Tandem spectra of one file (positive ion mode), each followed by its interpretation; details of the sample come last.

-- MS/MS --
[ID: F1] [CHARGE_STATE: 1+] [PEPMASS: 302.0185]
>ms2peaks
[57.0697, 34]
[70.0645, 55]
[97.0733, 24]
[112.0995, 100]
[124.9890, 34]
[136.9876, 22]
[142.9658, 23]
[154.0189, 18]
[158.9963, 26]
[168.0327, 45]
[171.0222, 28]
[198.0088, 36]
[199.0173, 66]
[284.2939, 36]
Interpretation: Fragments with one fitting formula: 70.0645 C4H8N+, 57.0697 C4H9+. Formula: undetermined. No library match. Observed at 2347 s.

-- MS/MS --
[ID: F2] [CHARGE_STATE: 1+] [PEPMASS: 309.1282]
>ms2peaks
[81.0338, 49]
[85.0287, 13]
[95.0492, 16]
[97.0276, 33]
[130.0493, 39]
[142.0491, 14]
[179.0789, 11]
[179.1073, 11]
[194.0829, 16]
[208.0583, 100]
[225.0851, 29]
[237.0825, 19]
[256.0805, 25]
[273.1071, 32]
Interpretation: Losses from the precursor: 2 H2O to 273.1071. Ion formula probably C11H21N2O8+. Observed at 2348 s.

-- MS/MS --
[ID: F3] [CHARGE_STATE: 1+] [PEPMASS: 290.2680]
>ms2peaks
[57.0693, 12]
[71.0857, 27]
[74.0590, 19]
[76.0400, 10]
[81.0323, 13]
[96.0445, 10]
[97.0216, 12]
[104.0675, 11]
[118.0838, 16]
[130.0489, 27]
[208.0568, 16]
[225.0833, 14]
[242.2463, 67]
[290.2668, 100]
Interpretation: Main product ions: 242.2463 C15H32NO+, 74.0590 C3H8NO+, 71.0857 C5H11+. Likely formula C16H35NO3 ([M+H]+, ion C16H36NO3+). Observed at 2350 s.

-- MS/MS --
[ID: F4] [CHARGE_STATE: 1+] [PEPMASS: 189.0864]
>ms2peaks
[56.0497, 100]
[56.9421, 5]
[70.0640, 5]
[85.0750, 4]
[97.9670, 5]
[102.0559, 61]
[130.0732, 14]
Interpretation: Assigned ions: 102.0559 C4H8NO2+, 70.0640 C4H8N+, 56.0497 C3H6N+. Likely formula C7H12N2O4 ([M+H]+, ion C7H13N2O4+). Class: Carboxylic acids and derivatives. Observed at 2355 s.
Candidates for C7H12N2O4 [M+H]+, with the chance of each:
- 2-[3-(carboxymethyl)imidazolidin-1-yl]acetic acid, O=C(O)CN1CCN(CC(=O)O)C1: 0.14
- not listed: 0.86

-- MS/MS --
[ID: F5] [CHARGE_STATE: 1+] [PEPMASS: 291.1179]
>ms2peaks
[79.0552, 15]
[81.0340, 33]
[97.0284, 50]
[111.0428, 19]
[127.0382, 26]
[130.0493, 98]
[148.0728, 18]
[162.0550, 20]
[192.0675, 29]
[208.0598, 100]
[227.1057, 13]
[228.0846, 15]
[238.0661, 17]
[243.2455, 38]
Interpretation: Ion formula probably C11H19N2O7+. Observed at 2357 s.

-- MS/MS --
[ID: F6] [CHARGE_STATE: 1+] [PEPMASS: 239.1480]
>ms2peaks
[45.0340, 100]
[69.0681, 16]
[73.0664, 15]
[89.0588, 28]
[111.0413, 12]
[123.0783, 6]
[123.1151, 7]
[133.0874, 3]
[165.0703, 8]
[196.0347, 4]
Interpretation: Likely formula C10H22O6 ([M+H]+, ion C10H23O6+). This scan alone may not settle the call. Observed at 2361 s.
Candidates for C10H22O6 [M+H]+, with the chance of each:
- pentaethylene glycol, OCCOCCOCCOCCOCCO: 0.46
- not listed: 0.54

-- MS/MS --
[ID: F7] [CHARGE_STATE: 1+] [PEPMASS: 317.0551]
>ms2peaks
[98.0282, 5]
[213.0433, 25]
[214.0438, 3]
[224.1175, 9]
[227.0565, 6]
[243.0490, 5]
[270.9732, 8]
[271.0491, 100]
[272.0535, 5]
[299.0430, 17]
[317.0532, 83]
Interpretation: Losses from the precursor: H2O to 299.0430, CH2O2 to 271.0491. Candidate ion formulas, none certain: C10H13N4O6S+ (68% of fragment height). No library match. Observed at 2363 s.

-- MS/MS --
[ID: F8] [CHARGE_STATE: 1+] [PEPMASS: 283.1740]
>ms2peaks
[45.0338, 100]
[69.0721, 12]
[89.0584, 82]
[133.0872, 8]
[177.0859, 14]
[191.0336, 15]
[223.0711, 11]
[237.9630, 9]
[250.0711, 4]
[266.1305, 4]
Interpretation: Fragments with one fitting formula: 89.0584 C4H9O2+, 45.0338 C2H5O+. Candidate ion formulas, none certain: C12H27O7+ (43% of fragment height). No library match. Observed at 2367 s.

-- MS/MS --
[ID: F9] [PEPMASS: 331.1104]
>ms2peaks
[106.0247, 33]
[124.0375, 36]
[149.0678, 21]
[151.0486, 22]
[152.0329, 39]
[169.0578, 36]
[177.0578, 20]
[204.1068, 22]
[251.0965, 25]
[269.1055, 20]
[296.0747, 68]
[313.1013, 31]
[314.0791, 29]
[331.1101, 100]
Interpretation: Losses from the precursor: H2O to 313.1013, H2O + NH3 to 296.0747, C6H10O5 to 169.0578, C6H12O6 to 151.0486. Assigned ions: 169.0578 C5H10N2NaO3+, 152.0329 C7H6NO3+, 124.0375 C4H7NNaO2+. Ion formula probably C11H20N2NaO8+. Class: Carboxylic acids and derivatives. Observed at 2371 s.

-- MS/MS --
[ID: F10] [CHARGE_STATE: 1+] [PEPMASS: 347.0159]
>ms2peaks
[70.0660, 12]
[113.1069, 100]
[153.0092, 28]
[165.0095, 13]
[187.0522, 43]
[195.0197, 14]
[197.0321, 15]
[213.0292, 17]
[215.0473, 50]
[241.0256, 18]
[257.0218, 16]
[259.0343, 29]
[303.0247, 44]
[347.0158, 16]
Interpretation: Losses from the precursor: CO2 to 303.0247. Fragments with one fitting formula: 113.1069 C6H13N2+, 70.0660 C4H8N+. Formula: undetermined. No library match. Observed at 2374 s.

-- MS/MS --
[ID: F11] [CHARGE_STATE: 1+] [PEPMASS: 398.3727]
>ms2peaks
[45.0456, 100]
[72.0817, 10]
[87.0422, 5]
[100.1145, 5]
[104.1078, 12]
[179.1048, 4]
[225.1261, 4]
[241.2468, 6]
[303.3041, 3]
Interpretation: Fragments with one fitting formula: 104.1078 C5H14NO+, 72.0817 C4H10N+. Candidate ion formulas, none certain: C23H48N3O2+ (79% of fragment height). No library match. Observed at 2376 s.

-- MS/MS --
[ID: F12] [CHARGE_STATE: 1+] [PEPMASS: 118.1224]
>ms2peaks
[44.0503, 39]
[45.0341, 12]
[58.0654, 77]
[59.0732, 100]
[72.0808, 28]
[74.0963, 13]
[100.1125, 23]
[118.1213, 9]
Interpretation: Losses from the precursor: H2O to 100.1125, C2H6O to 72.0808. Main product ions: 100.1125 C6H14N+, 72.0808 C4H10N+, 58.0654 C3H8N+, 44.0503 C2H6N+. Likely N,N-Diethylethanolamine, CCN(CC)CCO (C6H15NO, [M+H]+). Class: Organonitrogen compounds. Observed at 2378 s.
Candidates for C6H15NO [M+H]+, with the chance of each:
- N,N-Diethylethanolamine, CCN(CC)CCO: 0.80
- not listed: 0.20

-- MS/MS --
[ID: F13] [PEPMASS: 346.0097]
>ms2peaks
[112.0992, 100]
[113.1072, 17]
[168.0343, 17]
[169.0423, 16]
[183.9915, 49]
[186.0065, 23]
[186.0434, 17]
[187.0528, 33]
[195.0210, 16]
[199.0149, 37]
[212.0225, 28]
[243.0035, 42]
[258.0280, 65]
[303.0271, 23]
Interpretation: Fragments with one fitting formula: 113.1072 C6H13N2+. Formula: undetermined. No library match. Observed at 2381 s.

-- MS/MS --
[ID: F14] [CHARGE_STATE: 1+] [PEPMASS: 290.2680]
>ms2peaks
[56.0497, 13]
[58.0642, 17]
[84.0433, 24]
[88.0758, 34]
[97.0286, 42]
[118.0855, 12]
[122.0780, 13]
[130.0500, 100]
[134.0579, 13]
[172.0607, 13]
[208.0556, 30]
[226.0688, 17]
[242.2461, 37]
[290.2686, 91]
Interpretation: Ion formula probably C16H36NO3+. Observed at 2384 s.

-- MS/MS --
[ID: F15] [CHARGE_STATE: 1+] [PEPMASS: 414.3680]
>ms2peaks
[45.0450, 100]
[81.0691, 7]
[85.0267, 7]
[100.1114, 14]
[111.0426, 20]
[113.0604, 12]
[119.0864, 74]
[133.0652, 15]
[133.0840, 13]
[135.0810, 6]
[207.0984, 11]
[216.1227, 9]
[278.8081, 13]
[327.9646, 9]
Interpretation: Fragments with one fitting formula: 119.0864 C9H11+, 113.0604 C6H9O2+, 100.1114 C6H14N+. Candidate ion formulas, none certain: C23H48N3O3+ (78% of fragment height). The first would be C23H47N3O3 as [M+H]+. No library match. Observed at 2386 s.

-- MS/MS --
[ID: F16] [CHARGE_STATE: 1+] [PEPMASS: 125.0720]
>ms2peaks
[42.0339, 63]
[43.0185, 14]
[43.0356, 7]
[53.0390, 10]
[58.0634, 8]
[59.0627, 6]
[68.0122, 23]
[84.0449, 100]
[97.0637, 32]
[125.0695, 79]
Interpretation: Ion formula probably C6H9N2O+. Observed at 2387 s.

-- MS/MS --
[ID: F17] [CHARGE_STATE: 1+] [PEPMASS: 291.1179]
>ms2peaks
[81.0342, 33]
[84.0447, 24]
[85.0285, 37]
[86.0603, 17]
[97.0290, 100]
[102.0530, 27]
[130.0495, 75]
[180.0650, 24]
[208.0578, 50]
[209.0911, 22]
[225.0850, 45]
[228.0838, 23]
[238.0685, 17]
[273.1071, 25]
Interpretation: Losses from the precursor: H2O to 273.1071. Likely formula C11H18N2O7 ([M+H]+, ion C11H19N2O7+). Class: Carboxylic acids and derivatives. Observed at 2389 s.
Candidates, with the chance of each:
- Chrysopine, NC(=O)CCC1NCC2(OCC(O)C(O)C2O)OC1=O as [M+H]+: 0.25
- NC(=O)CCC(NCC(=O)C(O)C(O)C(O)CO)C(=O)O as [M+H-H2O]+: 0.21
- not listed: 0.54

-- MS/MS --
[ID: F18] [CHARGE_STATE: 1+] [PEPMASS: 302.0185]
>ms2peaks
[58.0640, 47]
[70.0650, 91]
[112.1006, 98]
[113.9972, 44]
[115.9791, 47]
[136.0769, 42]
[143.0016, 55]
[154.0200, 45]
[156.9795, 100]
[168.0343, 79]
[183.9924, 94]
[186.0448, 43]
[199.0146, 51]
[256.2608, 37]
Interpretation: Fragments with one fitting formula: 70.0650 C4H8N+, 58.0640 C3H8N+. Formula: undetermined. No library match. Observed at 2392 s.

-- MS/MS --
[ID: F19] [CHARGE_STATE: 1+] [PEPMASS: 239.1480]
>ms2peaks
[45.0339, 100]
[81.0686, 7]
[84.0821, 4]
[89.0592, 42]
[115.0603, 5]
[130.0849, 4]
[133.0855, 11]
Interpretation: [M+H]+ of C10H22O6; probably pentaethylene glycol, OCCOCCOCCOCCOCCO or a near isomer. Class: Organooxygen compounds. Observed at 2395 s.
Candidates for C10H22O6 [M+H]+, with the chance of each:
- pentaethylene glycol, OCCOCCOCCOCCOCCO: 0.38
- not listed: 0.62

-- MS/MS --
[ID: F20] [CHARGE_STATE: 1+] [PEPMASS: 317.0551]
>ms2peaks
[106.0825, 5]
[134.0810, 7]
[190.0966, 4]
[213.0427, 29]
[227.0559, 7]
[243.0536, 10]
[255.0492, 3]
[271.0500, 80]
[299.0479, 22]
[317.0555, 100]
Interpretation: Losses from the precursor: CH2O2 to 271.0500, C2H2O3 to 243.0536. Candidate ion formulas, none certain: C10H13N4O6S+ (68% of fragment height). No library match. Observed at 2398 s.

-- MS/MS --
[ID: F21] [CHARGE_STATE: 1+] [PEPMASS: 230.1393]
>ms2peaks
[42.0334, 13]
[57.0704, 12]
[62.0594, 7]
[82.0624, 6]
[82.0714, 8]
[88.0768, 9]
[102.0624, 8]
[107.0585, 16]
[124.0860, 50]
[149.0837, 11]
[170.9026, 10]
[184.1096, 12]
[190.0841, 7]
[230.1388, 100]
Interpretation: Ion formula probably C12H16N5+. This scan alone may not settle the call. Observed at 2405 s.

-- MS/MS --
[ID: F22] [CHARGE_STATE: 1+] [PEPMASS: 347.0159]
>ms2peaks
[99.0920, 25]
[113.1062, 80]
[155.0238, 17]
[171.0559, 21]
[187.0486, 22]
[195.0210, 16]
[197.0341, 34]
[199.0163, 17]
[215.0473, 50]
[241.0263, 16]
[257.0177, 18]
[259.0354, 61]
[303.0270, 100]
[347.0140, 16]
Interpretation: Losses from the precursor: CO2 to 303.0270. Fragments with one fitting formula: 113.1062 C6H13N2+, 99.0920 C5H11N2+. Candidate ion formulas, none certain: C9H14N2NaO7P2+ (93% of fragment height). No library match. Observed at 2407 s.

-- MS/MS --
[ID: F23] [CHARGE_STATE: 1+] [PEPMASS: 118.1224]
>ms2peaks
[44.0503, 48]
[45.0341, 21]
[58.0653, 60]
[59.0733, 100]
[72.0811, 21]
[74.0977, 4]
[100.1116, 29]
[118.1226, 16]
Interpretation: Losses from the precursor: H2O to 100.1116, C2H6O to 72.0811. Assigned ions: 100.1116 C6H14N+, 58.0653 C3H8N+, 45.0341 C2H5O+, 44.0503 C2H6N+. Likely N,N-Diethylethanolamine, CCN(CC)CCO (C6H15NO, [M+H]+). Class: Organonitrogen compounds. Observed at 2411 s.
Candidates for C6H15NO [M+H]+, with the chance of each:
- N,N-Diethylethanolamine, CCN(CC)CCO: 0.80
- not listed: 0.20

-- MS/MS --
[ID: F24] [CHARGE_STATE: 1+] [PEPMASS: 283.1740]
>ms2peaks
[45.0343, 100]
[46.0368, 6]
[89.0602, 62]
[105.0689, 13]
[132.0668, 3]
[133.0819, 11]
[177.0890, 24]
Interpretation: Tentatively Hexaethylene glycol, OCCOCCOCCOCCOCCOCCO (C12H26O7, [M+H]+). Class: Organooxygen compounds. Observed at 2413 s.
Candidates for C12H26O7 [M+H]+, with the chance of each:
- Hexaethylene glycol, OCCOCCOCCOCCOCCOCCO: 0.69
- not listed: 0.31

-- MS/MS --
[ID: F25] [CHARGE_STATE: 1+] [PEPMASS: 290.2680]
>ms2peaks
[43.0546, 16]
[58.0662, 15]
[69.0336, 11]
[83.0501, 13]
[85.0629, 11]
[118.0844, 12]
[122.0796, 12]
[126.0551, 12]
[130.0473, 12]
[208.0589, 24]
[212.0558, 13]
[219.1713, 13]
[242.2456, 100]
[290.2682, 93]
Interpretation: Assigned ions: 242.2456 C15H32NO+, 43.0546 C3H7+. Ion formula probably C16H36NO3+. Observed at 2416 s.

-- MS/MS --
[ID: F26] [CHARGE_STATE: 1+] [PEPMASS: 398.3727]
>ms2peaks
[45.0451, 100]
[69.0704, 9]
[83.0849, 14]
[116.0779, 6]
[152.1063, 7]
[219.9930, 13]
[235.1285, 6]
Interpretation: Fragments with one fitting formula: 83.0849 C6H11+, 69.0704 C5H9+. Candidate ion formulas, none certain: C23H48N3O2+ (58% of fragment height). The first would be C23H47N3O2 as [M+H]+. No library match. Observed at 2421 s.

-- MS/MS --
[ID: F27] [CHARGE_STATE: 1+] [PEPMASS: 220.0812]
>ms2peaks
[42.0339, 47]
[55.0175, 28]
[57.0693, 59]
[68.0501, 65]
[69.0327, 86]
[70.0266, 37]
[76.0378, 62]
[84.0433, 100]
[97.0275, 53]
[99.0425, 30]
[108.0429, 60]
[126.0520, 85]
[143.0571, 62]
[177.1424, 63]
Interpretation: Ion formula probably C8H14NO6+. Observed at 2422 s.
Candidates, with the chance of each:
- O=C(CO)NC1C(O)OC(CO)C(O)C1O as [M+H-H2O]+: 0.08
- CC(=O)N(O)C1C(O)OC(CO)C(O)C1O as [M+H-H2O]+: 0.06
- OCC1=NC2C(O1)OC(CO)C(O)C2O as [M+H]+: 0.06
- not listed: 0.80

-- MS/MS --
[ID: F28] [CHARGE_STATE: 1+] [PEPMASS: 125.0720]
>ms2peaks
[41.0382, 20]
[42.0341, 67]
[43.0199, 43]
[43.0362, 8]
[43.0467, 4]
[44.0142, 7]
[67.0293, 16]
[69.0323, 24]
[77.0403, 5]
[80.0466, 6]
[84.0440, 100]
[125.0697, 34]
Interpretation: Fragments with one fitting formula: 84.0440 C4H6NO+, 42.0341 C2H4N+, 41.0382 C3H5+. Formula: undetermined. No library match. Observed at 2422 s.

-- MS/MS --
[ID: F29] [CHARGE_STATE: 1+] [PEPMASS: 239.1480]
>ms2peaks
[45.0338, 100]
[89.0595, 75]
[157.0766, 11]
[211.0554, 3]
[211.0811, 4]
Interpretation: Tentatively pentaethylene glycol, OCCOCCOCCOCCOCCO (C10H22O6, [M+H]+). This scan alone may not settle the call. Observed at 2428 s.
Candidates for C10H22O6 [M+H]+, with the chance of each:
- pentaethylene glycol, OCCOCCOCCOCCOCCO: 0.61
- not listed: 0.39

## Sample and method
Organism or sample type: Homo sapiens
MS platform: 6545 Q-TOF LC/MS
Sample: dose: 5 uL injection
Data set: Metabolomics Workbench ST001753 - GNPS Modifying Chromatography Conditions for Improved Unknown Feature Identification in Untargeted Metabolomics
Tags: GNPS
